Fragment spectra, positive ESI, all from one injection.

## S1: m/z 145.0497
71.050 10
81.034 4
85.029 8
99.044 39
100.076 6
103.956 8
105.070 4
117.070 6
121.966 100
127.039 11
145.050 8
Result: The ion is C6H9O4+. Much of the strong signal is not assigned to this ion. It comes off at 11.5 min.

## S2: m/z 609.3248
79.055 3 C6H7+
81.070 5 C6H9+
83.086 5 C6H11+
97.101 13 C7H13+
107.086 5 C8H11+
109.101 6 C8H13+
125.096 14 C8H13O+
189.113 7 C9H17O4+
195.100 7 C9H16NaO3+
211.095 9 C9H16NaO4+
227.128 10 C12H19O4+
421.218 11
437.214 5 C21H34NaO8+
609.325 100 C30H50NaO11+ (precursor)
Result: Best ion formula, uncertain: C30H50NaO11+. It comes off at 11.5 min.

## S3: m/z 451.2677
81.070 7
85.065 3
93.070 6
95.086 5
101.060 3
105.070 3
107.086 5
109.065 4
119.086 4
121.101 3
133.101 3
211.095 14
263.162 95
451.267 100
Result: Ranked ion formulas (unconfirmed): C23H40NaO7+ (100% of fragment height). By mass alone: 107.086 C8H11+, 93.070 C7H9+, 81.070 C6H9+. It comes off at 11.5 min.

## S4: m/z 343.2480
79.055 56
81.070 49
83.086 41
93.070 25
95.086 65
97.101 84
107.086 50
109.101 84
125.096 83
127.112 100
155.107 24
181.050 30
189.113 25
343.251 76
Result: Ranked ion formulas (unconfirmed): C19H35O5+ (100% of fragment height). Top candidate: [M+H]+ of C19H34O5. If C19H35O5+: fragments: 189.113 C9H17O4+, 155.107 C9H15O2+, 127.112 C8H15O+, 125.096 C8H13O+, 109.101 C8H13+, 107.086 C8H11+, 97.101 C7H13+, 95.086 C7H11+, 93.070 C7H9+, 83.086 C6H11+, 81.070 C6H9+, 79.055 C6H7+. It comes off at 11.4 min.

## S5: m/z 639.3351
81.070 8 C6H9+
83.086 8 C6H11+
93.070 11 C7H9+
95.086 11 C7H11+
97.101 9 C7H13+
107.086 10 C8H11+
109.102 6 C8H13+
121.102 6 C9H13+
125.096 10 C8H13O+
189.112 6 C9H17O4+
211.095 8 C9H16NaO4+
227.128 9 C12H19O4+
451.231 8 C22H36NaO8+
639.334 100 C31H52NaO12+ (precursor)
Result: Best ion formula, uncertain: C31H52NaO12+. It comes off at 11.4 min.

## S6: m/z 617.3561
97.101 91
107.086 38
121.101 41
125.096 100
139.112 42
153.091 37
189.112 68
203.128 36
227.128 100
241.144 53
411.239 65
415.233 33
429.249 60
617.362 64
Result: Ranked ion formulas (unconfirmed): C31H53O12+ (100% of fragment height). By mass alone: 139.112 C9H15O+, 125.096 C8H13O+, 121.101 C9H13+, 107.086 C8H11+, 97.101 C7H13+. It comes off at 11.4 min.

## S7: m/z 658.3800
83.086 12 C6H11+
93.070 12 C7H9+
97.101 32 C7H13+
107.086 19 C8H11+
125.096 38 C8H13O+
135.117 21 C10H15+
145.101 12 C11H13+
163.112 30 C11H15O+
189.112 26 C9H17O4+
227.128 100 C12H19O4+
397.223 34 C21H33O7+
415.234 15 C21H35O8+
453.249 32 C24H37O8+
623.344 23 C33H51O11+
Result: Best ion formula, uncertain: C33H56NO12+. Another ion of the same compound would help confirm this. It comes off at 11.5 min.

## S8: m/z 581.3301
79.055 9 C6H7+
81.070 11 C6H9+
83.086 7 C6H11+
93.070 7 C7H9+
97.101 18 C7H13+
107.086 10 C8H11+
109.101 7 C8H13+
125.096 16 C8H13O+
189.113 10 C9H17O4+
227.128 14 C12H19O4+
393.224 8 C20H34NaO6+
409.221 5 C20H34NaO7+
439.270 7 C24H39O7+
581.330 100 C29H50NaO10+ (precursor)
Result: Best ion formula, uncertain: C29H50NaO10+. It comes off at 11.4 min.

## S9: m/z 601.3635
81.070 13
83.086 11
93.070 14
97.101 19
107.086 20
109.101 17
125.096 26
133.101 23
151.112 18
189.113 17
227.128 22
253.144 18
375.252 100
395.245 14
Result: By mass alone: 151.112 C10H15O+, 133.101 C10H13+, 125.096 C8H13O+, 109.101 C8H13+, 107.086 C8H11+, 97.101 C7H13+, 93.070 C7H9+, 83.086 C6H11+, 81.070 C6H9+. It comes off at 11.5 min.

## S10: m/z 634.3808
97.101 81 C7H13+
121.101 33 C9H13+
125.096 82 C8H13O+
139.112 38 C9H15O+
189.112 56 C9H17O4+
203.128 32 C10H19O4+
227.128 100 C12H19O4+
241.144 50 C13H21O4+
397.223 27 C21H33O7+
411.239 54 C22H35O7+
415.233 32 C21H35O8+
429.249 62 C22H37O8+
581.333 30 C31H49O10+
599.344 28 C31H51O11+
Result: Best ion formula, uncertain: C31H56NO12+. It comes off at 11.3 min.

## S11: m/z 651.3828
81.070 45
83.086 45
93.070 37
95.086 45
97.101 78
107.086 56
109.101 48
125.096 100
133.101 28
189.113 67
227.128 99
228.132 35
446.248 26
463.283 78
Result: By mass alone: 133.101 C10H13+, 125.096 C8H13O+, 109.101 C8H13+, 107.086 C8H11+, 97.101 C7H13+, 95.086 C7H11+, 93.070 C7H9+, 83.086 C6H11+, 81.070 C6H9+. It comes off at 11.5 min.

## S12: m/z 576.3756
79.055 24 C6H7+
81.070 29 C6H9+
83.086 34 C6H11+
97.101 99 C7H13+
107.086 39 C8H11+
109.101 85 C8H13+
125.096 100 C8H13O+
189.112 78 C9H17O4+
227.128 87 C12H19O4+
369.228 74 C20H33O6+
371.244 32 C20H35O6+
387.239 30 C20H35O7+
399.239 72 C21H35O7+
541.339 81 C29H49O9+
Result: Best ion formula, uncertain: C29H54NO10+. It comes off at 11.5 min.

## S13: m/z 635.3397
79.055 4 C6H7+
81.070 3 C6H9+
83.086 4 C6H11+
97.101 8 C7H13+
107.086 5 C8H11+
125.096 8 C8H13O+
163.112 3 C11H15O+
189.112 4 C9H17O4+
227.128 8 C12H19O4+
249.110 30 C12H18NaO4+
409.220 5 C20H34NaO7+
447.236 11 C23H36NaO7+
475.231 5 C24H36NaO8+
635.340 100 C32H52NaO11+ (precursor)
Result: Best ion formula, uncertain: C32H52NaO11+. Another ion of the same compound would help confirm this. It comes off at 11.4 min.

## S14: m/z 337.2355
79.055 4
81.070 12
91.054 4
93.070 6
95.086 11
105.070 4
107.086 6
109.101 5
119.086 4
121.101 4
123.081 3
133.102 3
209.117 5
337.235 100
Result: Ranked ion formulas (unconfirmed): C18H34NaO4+ (90% of fragment height). By mass alone: 133.102 C10H13+, 123.081 C8H11O+, 121.101 C9H13+, 119.086 C9H11+, 109.101 C8H13+, 107.086 C8H11+, 105.070 C8H9+, 95.086 C7H11+, 93.070 C7H9+, 91.054 C7H7+, 81.070 C6H9+, 79.055 C6H7+. Commonly read as 91.054 (benzyl or tropylium), though other structures fit. It comes off at 11.4 min.

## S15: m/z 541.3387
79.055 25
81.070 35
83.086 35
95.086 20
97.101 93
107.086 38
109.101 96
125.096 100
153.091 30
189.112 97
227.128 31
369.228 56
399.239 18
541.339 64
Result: Ranked ion formulas (unconfirmed): C29H49O9+ (100% of fragment height); C30H45N4O5+ (100% of fragment height); C30H53O4S2+ (100% of fragment height). If C29H49O9+: fragments: 399.239 C21H35O7+, 369.228 C20H33O6+, 227.128 C12H19O4+, 189.112 C9H17O4+, 153.091 C9H13O2+, 125.096 C8H13O+, 109.101 C8H13+, 107.086 C8H11+, 97.101 C7H13+, 95.086 C7H11+, 83.086 C6H11+, 81.070 C6H9+, 79.055 C6H7+. It comes off at 11.4 min.

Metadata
Organism: Solanum lycopersicum
Instrument: Q Exactive
Preparation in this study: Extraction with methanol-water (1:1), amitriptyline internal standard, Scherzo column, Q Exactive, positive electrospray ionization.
Sample metadata: extract: methanol-water (1:1); material: Placenta; method: Scherzo column, positive ESI, Q Exactive
Title: Tomato Endophyte Positive Mode
